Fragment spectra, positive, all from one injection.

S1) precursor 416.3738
* 88.0755, 50 <C4H10NO+>
* 89.0599, 62
* 248.0706, 43
* 249.0777, 656
* 250.0810, 63
* 310.3118, 35 <C20H40NO+>
* 324.3273, 647 <C21H42NO+ loss of C3H8O3>
* 325.3304, 158
* 336.3265, 43 <C22H42NO+ loss of C2H8O3>
* 354.3367, 46 <C22H44NO2+ loss of C2H6O2>
* 368.3535, 205 <C23H46NO2+ loss of CH4O2>
* 369.3566, 48
* 398.3650, 60 <C24H48NO3+ loss of H2O>
* 416.3746, 999 <C24H50NO4+ (precursor)>
Result: Ion C24H50NO4+, likely [M+H]+ of C24H49NO4; structure open. Confidence 0.77. Retention time: 21.0 min.

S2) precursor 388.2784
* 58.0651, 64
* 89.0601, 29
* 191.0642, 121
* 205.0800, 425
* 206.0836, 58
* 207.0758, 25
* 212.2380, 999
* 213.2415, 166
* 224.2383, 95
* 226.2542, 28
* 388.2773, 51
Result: By mass alone: 58.0651 C3H8N+. Tentative formulas, best first: C23H38N3S+ 0.27. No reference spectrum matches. Retention time: 21.1 min.

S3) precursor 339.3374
* 100.0761, 219 <C5H10NO+>
* 131.0018, 101
* 149.0127, 69
* 151.0082, 176
* 169.0186, 80
* 244.9953, 79
* 254.2850, 732 <C17H36N+ loss of C4H7NO>
* 255.2882, 165
* 263.0051, 80
* 268.3005, 335 <C18H38N+ loss of C3H5NO>
* 280.3003, 146 <C19H38N+ loss of C2H5NO>
* 310.3113, 999 <C20H40NO+ loss of CH3N>
* 311.3149, 225
* 339.3376, 124 <C21H43N2O+ (precursor)>
Result: Ion C21H43N2O+, likely [M+H]+ of C21H42N2O; structure open. Confidence 0.83. Retention time: 21.1 min.

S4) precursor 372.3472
* 69.0698, 28
* 74.0602, 84 <C3H8NO+>
* 83.0857, 36
* 88.0758, 94 <C4H10NO+>
* 97.1014, 25
* 118.0865, 63 <C5H12NO2+>
* 122.0814, 120 <C4H12NO3+>
* 310.3114, 32
* 324.3271, 999 <C21H42NO+ loss of CH4O2>
* 325.3305, 227
* 326.3341, 25
* 354.3378, 155 <C22H44NO2+ loss of H2O>
* 355.3412, 42
* 372.3482, 943 <C22H46NO3+ (precursor)>
Result: Tentatively N,N-bis(2-hydroxyethyl)octadec-9-en-1-amine oxide, CCCCCCCCC=CCCCCCCCC[N+]([O-])(CCO)CCO or a related isomer (C22H45NO3, [M+H]+). Confidence 0.59. Retention time: 21.2 min.
Structure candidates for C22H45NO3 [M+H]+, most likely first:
N,N-bis(2-hydroxyethyl)octadec-9-en-1-amine oxide, CCCCCCCCC=CCCCCCCCC[N+]([O-])(CCO)CCO: 59%
something else: 41%

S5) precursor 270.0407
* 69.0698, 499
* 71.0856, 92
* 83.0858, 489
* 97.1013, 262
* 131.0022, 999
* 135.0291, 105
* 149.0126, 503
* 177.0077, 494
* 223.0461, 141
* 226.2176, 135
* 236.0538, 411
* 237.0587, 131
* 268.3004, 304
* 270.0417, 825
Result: Ion formula probably C15H12NS2+. Another ion of the same compound would help confirm this. Much of the strong signal is not assigned to this ion. Retention time: 21.4 min.

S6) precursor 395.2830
* 71.0858, 114 <C5H11+>
* 77.0057, 262 <C2H5OS+>
* 85.1015, 101 <C6H13+>
* 89.0599, 238
* 121.0322, 137 <C4H9O2S+>
* 217.1630, 490 <C12H25OS+>
* 218.1656, 70
* 245.1944, 177 <C14H29OS+>
* 263.2044, 88 <C14H31O2S+>
* 289.2205, 999 <C16H33O2S+>
* 290.2239, 192
* 307.2310, 244 <C16H35O3S+ loss of C4H8O2>
* 351.2580, 165 <C18H39O4S+ loss of C2H4O>
* 395.2836, 240 <C20H43O5S+ (precursor)>
Result: Ion C20H43O5S+, likely [M+H]+ of C20H42O5S; structure open. Confidence 0.72. Retention time: 21.5 min.

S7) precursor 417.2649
* 83.0105, 20
* 112.0498, 42
* 142.0605, 60
* 155.0685, 24
* 171.0633, 21
* 199.0947, 227 <C8H16NaO4+>
* 200.0983, 21
* 248.0697, 283
* 249.0774, 999 <C8H18NaO5S+>
* 250.0804, 100
* 251.0744, 43
* 417.2659, 291 <C20H42NaO5S+ (precursor)>
Result: Ion C20H42NaO5S+, likely [M+Na]+ of C20H42O5S; structure open. Likely class: Organooxygen compounds. Confidence 0.81. Retention time: 21.5 min.
Structure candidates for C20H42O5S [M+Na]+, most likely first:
CCCCCCCCCCCC[S+]([O-])CCOCCOCCOCCO (in silico): 14%
something else: 86%

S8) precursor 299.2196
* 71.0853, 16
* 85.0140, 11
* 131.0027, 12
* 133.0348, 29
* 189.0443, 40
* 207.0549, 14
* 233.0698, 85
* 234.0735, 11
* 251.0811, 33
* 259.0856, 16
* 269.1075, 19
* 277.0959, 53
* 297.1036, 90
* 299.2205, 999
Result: By mass alone: 71.0853 C5H11+. Formula: undetermined. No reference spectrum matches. Retention time: 21.7 min.

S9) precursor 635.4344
* 161.0248, 102 <C4H10NaO3S+>
* 242.1108, 24
* 326.2046, 105
* 326.7064, 67
* 327.2053, 32
* 329.2129, 999
* 330.2162, 260
* 331.2115, 68
Result: Tentatively 2-(2-dodecylsulfinylethoxy)ethanol, CCCCCCCCCCCCS(=O)CCOCCO or a related isomer (C16H34O3S, [2M+Na]+). Another ion of the same compound would help confirm this. Confidence 0.66. Retention time: 21.8 min.

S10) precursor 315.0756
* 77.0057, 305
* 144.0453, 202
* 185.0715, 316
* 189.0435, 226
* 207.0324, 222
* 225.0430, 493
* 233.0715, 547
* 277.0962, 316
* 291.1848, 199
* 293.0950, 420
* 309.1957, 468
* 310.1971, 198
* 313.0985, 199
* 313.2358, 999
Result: Formula: undetermined. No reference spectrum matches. Retention time: 22.0 min.

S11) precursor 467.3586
* 57.0699, 33
* 71.0856, 338 <C5H11+>
* 73.0650, 44 <C4H9O+>
* 83.0857, 85 <C6H11+>
* 85.1015, 495 <C6H13+>
* 87.0441, 43 <C4H7O2+>
* 89.0599, 999 <C4H9O2+>
* 90.0635, 36
* 99.1170, 68 <C7H15+>
* 133.0864, 298 <C6H13O3+>
* 141.1641, 33
* 177.1121, 45 <C8H17O4+>
* 226.2178, 37
* 377.0470, 40
Result: Tentatively CCCCCCCCCCOCCOCCOCCOCCOCCOCCOCCO or a related isomer (C24H50O8, [M+H]+). Confidence 0.54. Retention time: 22.1 min.
Structure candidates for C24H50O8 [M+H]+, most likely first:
CCCCCCCCCCOCCOCCOCCOCCOCCOCCOCCO: 54%
something else: 46%

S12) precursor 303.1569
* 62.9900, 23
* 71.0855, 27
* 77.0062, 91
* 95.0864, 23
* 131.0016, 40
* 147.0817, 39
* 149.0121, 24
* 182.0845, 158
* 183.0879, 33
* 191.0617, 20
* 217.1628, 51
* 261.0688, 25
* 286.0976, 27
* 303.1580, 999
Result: Ion formula probably C16H24NaO4+. This scan alone may not settle the call. Retention time: 22.2 min.

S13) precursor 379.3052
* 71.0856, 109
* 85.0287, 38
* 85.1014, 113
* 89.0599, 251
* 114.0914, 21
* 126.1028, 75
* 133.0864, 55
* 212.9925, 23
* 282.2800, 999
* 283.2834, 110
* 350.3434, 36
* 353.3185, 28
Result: By mass alone: 133.0864 C6H13O3+, 126.1028 C6H12N3+, 89.0599 C4H9O2+, 85.1014 C6H13+, 71.0856 C5H11+. Formula: undetermined. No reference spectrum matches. Retention time: 22.3 min.

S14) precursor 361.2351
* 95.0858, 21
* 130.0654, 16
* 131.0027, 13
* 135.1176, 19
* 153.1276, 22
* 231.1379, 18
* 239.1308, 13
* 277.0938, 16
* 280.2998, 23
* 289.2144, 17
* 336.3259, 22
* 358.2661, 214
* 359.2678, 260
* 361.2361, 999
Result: By mass alone: 153.1276 C10H17O+, 135.1176 C10H15+, 130.0654 C9H8N+, 95.0858 C7H11+. Formula: undetermined. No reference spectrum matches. Retention time: 22.4 min.

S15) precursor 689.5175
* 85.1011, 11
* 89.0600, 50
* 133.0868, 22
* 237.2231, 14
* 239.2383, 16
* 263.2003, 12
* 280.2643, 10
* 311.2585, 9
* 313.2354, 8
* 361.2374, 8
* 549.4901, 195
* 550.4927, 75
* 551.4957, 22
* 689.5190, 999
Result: By mass alone: 133.0868 C6H13O3+, 89.0600 C4H9O2+, 85.1011 C6H13+. Formula: undetermined. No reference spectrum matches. Retention time: 22.6 min.

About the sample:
Mass spectrometer: maXis
Preparation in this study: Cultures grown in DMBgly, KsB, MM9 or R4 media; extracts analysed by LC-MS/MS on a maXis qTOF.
Run type: medium control
Medium: DMBgly
Title: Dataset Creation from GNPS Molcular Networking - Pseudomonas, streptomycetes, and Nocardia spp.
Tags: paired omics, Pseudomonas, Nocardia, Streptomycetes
